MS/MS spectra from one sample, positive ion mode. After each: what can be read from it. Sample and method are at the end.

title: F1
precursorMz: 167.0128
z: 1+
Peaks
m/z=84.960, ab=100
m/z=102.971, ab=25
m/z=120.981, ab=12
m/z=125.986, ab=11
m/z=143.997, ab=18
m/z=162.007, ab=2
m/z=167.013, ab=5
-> Reads as inorganic or metal-containing ion. (p = 0.80). Observed at 6.5 min.

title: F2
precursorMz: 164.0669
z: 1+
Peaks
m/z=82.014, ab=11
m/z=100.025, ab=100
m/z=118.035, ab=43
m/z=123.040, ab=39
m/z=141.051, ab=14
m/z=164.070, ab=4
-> Probably not a sample metabolite as such: magnesium adduct ion, MgC6H10N3O+. (p = 0.56). Observed at 6.5 min.

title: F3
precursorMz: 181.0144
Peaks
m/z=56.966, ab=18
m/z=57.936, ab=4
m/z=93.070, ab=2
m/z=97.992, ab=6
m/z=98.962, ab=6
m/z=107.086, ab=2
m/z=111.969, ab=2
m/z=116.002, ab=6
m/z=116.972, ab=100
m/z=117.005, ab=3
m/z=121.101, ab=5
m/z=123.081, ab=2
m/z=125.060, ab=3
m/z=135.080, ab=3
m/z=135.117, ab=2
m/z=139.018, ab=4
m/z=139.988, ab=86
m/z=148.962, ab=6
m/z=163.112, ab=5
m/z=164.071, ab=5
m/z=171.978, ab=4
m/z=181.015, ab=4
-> Reads as inorganic or metal-containing ion. (p = 0.80). Observed at 6.5 min.

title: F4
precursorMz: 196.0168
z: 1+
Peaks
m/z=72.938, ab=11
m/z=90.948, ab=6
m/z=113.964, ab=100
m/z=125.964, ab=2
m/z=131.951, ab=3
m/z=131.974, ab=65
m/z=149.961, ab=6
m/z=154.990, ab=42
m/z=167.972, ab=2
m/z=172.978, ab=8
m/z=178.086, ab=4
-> Reads as inorganic or metal-containing ion. (p = 0.80). Observed at 6.5 min.

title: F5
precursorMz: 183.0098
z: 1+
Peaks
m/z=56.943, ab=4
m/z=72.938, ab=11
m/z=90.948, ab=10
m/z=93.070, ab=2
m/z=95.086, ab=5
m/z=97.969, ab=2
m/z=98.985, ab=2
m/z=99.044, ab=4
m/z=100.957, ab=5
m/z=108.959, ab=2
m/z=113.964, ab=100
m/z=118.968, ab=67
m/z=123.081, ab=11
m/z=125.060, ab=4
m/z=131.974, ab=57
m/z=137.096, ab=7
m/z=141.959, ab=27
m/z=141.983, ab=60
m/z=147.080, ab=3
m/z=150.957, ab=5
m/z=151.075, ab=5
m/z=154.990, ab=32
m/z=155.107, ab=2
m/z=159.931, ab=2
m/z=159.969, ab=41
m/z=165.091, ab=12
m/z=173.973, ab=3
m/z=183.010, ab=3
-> Reads as inorganic or metal-containing ion. (p = 0.80). Observed at 6.6 min.

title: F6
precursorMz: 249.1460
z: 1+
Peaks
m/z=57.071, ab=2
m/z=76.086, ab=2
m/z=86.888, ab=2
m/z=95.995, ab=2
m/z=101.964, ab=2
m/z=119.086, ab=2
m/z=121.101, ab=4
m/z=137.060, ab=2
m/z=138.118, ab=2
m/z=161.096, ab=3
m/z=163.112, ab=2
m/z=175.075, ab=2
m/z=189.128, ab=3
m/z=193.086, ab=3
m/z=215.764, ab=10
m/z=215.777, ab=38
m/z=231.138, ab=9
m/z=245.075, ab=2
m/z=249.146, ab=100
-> By mass alone: 121.101 C9H13+. Formula: undetermined. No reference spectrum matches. Observed at 6.6 min.

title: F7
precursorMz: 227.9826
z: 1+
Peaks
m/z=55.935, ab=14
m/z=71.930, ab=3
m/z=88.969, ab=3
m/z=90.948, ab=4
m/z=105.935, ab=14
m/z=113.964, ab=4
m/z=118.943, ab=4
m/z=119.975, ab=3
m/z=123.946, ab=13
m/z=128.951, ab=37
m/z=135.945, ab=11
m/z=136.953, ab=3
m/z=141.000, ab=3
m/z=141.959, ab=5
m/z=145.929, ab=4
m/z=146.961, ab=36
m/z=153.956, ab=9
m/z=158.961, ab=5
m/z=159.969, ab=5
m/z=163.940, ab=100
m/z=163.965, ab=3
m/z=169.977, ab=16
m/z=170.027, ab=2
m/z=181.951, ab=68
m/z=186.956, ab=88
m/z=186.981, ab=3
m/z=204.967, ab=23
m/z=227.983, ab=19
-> Reads as inorganic or metal-containing ion. (p = 0.80). Observed at 6.6 min.

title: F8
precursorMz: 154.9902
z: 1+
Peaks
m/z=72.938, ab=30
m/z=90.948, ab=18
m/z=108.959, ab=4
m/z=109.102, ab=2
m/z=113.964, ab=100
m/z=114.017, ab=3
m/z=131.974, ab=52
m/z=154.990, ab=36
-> Reads as inorganic or metal-containing ion. (p = 0.80). Observed at 6.6 min.

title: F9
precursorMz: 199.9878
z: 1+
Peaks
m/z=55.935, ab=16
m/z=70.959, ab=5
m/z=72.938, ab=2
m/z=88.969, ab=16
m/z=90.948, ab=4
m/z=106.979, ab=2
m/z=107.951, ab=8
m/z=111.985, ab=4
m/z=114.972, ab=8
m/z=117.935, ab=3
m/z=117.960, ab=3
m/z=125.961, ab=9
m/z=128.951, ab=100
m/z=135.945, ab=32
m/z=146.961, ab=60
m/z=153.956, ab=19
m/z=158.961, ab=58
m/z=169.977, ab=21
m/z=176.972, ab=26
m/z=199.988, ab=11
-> Reads as inorganic or metal-containing ion. (p = 0.80). Observed at 6.6 min.

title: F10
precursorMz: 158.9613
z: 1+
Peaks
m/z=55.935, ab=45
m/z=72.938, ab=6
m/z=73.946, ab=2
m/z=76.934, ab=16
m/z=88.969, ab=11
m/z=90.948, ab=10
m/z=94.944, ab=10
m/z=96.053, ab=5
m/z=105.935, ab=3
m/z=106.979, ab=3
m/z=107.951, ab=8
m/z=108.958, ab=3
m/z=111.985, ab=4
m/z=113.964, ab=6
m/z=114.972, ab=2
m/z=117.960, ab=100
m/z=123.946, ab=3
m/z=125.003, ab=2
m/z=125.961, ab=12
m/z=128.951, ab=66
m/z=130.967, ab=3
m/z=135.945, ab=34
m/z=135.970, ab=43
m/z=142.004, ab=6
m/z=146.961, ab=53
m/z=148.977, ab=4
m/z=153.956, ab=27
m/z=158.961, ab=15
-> Reads as inorganic or metal-containing ion. (p = 0.80). Observed at 6.6 min.

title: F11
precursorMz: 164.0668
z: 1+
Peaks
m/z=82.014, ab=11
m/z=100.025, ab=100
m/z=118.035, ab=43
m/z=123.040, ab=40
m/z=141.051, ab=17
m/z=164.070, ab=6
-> Probably not a sample metabolite as such: magnesium adduct ion, MgC6H10N3O+. (p = 0.56). Observed at 6.6 min.

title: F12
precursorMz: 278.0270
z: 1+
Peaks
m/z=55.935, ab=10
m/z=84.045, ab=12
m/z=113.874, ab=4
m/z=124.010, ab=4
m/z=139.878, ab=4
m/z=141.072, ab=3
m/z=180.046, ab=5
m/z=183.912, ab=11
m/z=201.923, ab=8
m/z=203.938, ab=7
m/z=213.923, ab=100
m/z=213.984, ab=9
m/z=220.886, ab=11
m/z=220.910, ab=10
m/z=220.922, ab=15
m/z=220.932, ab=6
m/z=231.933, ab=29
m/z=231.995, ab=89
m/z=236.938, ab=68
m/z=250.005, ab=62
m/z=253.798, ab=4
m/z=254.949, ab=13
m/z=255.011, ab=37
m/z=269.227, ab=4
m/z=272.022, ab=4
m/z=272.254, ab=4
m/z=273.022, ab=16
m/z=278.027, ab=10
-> Reads as metal adduct ion. (p = 0.59). Observed at 6.6 min.

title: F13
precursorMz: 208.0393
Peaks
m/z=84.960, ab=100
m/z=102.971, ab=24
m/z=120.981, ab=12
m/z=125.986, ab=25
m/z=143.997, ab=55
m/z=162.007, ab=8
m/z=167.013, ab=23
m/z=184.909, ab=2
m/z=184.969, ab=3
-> Probably not a sample metabolite as such: calcium adduct ion, CaC7H10N3O2+. (p = 0.60). Observed at 6.6 min.

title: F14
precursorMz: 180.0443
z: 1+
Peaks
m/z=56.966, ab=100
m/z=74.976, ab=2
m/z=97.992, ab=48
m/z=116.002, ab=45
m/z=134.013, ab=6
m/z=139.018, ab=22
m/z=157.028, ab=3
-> Probably not a sample metabolite as such: calcium adduct ion, CaC6H10N3O+. (p = 0.94). Observed at 6.7 min.

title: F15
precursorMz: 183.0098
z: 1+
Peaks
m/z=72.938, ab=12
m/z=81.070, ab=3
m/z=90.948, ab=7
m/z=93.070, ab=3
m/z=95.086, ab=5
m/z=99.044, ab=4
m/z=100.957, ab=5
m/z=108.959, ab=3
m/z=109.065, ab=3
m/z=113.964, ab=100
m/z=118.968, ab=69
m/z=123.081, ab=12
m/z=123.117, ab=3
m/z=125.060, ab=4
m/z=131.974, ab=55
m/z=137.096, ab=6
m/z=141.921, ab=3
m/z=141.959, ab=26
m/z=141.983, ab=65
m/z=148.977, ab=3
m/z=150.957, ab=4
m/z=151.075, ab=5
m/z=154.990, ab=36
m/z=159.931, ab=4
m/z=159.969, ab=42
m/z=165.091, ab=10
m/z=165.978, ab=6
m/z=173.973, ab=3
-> Reads as inorganic or metal-containing ion. (p = 0.80). Observed at 6.7 min.

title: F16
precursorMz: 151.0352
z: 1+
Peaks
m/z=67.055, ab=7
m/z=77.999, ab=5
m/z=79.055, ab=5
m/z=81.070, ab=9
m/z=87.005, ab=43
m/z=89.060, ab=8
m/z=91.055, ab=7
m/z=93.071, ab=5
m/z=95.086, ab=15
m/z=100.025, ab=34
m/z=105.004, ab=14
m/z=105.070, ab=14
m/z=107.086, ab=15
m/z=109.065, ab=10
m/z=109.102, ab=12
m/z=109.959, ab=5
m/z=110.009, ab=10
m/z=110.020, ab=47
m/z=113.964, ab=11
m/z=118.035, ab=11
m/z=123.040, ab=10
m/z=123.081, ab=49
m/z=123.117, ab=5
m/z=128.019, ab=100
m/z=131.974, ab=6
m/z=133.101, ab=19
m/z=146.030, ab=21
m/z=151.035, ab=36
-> Losses from the precursor: CO to 123.040. Formula: undetermined. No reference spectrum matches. Observed at 6.7 min.

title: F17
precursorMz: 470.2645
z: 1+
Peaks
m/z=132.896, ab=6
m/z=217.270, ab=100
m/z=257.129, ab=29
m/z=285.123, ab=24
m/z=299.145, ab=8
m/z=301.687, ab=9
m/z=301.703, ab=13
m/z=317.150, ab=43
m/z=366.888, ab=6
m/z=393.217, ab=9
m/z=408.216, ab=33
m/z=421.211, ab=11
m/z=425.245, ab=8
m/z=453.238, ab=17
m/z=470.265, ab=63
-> Composition C26H36N3O5+; not identified further. Observed at 6.7 min.

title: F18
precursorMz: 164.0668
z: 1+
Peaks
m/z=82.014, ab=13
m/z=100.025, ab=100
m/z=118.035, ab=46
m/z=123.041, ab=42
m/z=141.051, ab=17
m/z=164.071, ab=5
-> Probably not a sample metabolite as such: magnesium adduct ion, MgC6H10N3O+. (p = 0.56). Observed at 6.7 min.

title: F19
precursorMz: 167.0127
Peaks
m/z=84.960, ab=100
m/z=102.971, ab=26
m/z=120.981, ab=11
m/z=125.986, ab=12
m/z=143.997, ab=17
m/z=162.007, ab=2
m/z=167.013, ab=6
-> Reads as inorganic or metal-containing ion. (p = 0.80). Observed at 6.7 min.

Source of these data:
Organism listed for the study: Synechococcus and Environmental
Instrument: Q-Exactive HF
Preparation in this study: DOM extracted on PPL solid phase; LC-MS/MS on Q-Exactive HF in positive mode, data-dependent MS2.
Method: Q-Exactive HF, positive mode, MS2
Study: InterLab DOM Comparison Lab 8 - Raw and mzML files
